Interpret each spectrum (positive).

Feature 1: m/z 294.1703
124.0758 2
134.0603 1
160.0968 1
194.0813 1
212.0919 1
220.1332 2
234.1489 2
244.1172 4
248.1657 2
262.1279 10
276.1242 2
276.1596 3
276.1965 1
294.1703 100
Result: Tentative composition C16H24NO4+. tR 0.7 min.
Fragment ions: 124.0758 = C7H10NO+; 134.0603 = C8H8NO+; 160.0968 = C7H14NO3+; 194.0813 = C10H12NO3+; 212.0919 = C10H14NO4+; 220.1332 = C13H18NO2+; 234.1489 = C14H20NO2+; 248.1657 = C15H22NO2+; 276.1596 = C16H22NO3+; 294.1703 = C16H24NO4+ precursor

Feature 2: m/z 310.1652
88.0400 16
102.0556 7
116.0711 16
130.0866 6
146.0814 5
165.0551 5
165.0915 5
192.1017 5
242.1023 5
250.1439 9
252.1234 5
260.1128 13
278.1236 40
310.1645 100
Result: Composition C16H24NO5+; not identified further. A better scan would help confirm this. tR 0.7 min.
Fragment ions: 88.0400 = C3H6NO2+; 102.0556 = C4H8NO2+; 116.0711 = C5H10NO2+; 130.0866 = C6H12NO2+; 146.0814 = C6H12NO3+; 165.0551 = C9H9O3+; 165.0915 = C10H13O2+; 192.1017 = C11H14NO2+; 242.1023 = C11H16NO5+; 250.1439 = C14H20NO3+; 252.1234 = C13H18NO4+; 310.1645 = C16H24NO5+ precursor

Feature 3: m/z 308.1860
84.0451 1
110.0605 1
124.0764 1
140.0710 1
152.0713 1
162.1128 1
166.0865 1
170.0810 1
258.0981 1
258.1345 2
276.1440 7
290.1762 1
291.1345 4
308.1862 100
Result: Tentative composition C17H26NO4+. A better scan would help confirm this. tR 0.7 min.
Fragment ions: 84.0451 = C4H6NO+; 110.0605 = C6H8NO+; 124.0764 = C7H10NO+; 140.0710 = C7H10NO2+; 152.0713 = C8H10NO2+; 162.1128 = C7H16NO3+; 166.0865 = C9H12NO2+; 170.0810 = C8H12NO3+; 290.1762 = C17H24NO3+; 308.1862 = C17H26NO4+ precursor

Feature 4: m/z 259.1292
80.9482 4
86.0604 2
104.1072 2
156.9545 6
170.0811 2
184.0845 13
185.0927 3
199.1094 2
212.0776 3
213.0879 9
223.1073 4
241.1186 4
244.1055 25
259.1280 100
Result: Precursor loses H2O to 241.1186, C2H6O to 213.0879. Tentative formulas, best first: C11H19N2O5+, score 0.88. Top candidate: [M+H]+ of C11H18N2O5. Assuming C11H19N2O5+: main product ions: 241.1186 C11H17N2O4+, 213.0879 C9H13N2O4+, 199.1094 C9H15N2O3+, 185.0927 C8H13N2O3+, 170.0811 C8H12NO3+, 104.1072 C5H14NO+, 86.0604 C4H8NO+. tR 0.8 min.

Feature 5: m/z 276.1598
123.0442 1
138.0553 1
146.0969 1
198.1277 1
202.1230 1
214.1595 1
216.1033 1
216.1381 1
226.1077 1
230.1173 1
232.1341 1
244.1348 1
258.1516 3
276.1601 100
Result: Composition C16H22NO3+; not identified further. tR 0.7 min.
Fragment ions: 123.0442 = C7H7O2+; 138.0553 = C7H8NO2+; 146.0969 = C10H12N+; 198.1277 = C14H16N+; 202.1230 = C13H16NO+; 214.1595 = C15H20N+; 216.1033 = C13H14NO2+; 232.1341 = C14H18NO2+; 244.1348 = C15H18NO2+; 276.1601 = C16H22NO3+ precursor

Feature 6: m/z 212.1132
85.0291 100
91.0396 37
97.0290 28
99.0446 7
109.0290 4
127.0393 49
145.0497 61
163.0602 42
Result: [M+NH4]+ of C7H14O6; a weak lead is Methyl beta-galactoside, COC1OC(CO)C(O)C(O)C1O or something close to it. Likely class: Organooxygen compounds. tR 0.8 min.
Fragment ions: 85.0291 = C4H5O2+; 91.0396 = C3H7O3+; 97.0290 = C5H5O2+; 99.0446 = C5H7O2+; 109.0290 = C6H5O2+; 127.0393 = C6H7O3+; 145.0497 = C6H9O4+; 163.0602 = C6H11O5+
Structure candidates for C7H14O6 [M+NH4]+, most likely first: Methyl beta-galactoside, COC1OC(CO)C(O)C(O)C1O, p=0.51; 1-(5-hydroxy-4-methoxy-1,3-dioxan-2-yl)ethane-1,2-diol, COC1OC(C(O)CO)OCC1O, p=0.11; none of these, p=0.38

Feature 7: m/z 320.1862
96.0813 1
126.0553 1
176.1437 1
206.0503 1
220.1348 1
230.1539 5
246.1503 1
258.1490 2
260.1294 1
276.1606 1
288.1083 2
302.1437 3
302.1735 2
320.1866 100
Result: Tentative composition C18H26NO4+. tR 0.7 min.
Fragment ions: 96.0813 = C6H10N+; 126.0553 = C6H8NO2+; 176.1437 = C12H18N+; 220.1348 = C13H18NO2+; 230.1539 = C15H20NO+; 246.1503 = C15H20NO2+; 258.1490 = C16H20NO2+; 260.1294 = C15H18NO3+; 276.1606 = C16H22NO3+; 320.1866 = C18H26NO4+ precursor

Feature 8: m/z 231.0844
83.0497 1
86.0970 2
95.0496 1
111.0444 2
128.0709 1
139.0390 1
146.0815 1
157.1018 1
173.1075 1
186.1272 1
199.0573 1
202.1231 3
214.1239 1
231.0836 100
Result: Fragments with one fitting formula: 157.1018 C12H13+, 128.0709 C6H10NO2+, 95.0496 C6H7O+. tR 0.7 min.

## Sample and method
Source given for the study: environmental samples
Mass spectrometer: Q Exactive
Preparation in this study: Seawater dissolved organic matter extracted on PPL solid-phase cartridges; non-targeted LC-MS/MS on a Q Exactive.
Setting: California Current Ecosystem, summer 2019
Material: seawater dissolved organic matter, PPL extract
Extract: PPL solid-phase extraction
Title: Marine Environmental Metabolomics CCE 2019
